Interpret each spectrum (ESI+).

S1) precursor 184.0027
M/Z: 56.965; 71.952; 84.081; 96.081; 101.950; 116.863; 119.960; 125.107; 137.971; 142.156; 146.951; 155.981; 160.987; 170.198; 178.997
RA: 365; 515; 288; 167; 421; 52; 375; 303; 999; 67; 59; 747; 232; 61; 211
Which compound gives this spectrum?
Likely inorganic or metal-containing ion. (p = 0.80). tR 0.0 min.

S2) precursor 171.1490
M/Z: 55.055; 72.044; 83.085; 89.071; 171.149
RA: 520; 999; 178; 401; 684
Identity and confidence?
[M+H]+ of C9H18N2O, probably 3-Cyclohexyl-1,1-dimethylurea, CN(C)C(=O)NC1CCCCC1. (p = 0.71). tR 0.2 min.
Fragment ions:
171.149 precursor
89.071 C3H9N2O+
83.085 C6H11+ from *C1CCCCC1
72.044 C3H6NO+
55.055 C4H7+
Chance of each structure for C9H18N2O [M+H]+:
3-Cyclohexyl-1,1-dimethylurea, CN(C)C(=O)NC1CCCCC1 0.71
other 0.29

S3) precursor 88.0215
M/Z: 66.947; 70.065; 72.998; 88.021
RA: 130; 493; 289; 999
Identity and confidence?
Ion formula probably C3H6NS+. tR 0.3 min.

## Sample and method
Mass spectrometer: Q Exactive
Run type: pooled QC
Method: positive mode, MS2
Data set: "BeerOmics" Cold Spring Harbor metabolomics course
Keywords: beeromics, beer
Repository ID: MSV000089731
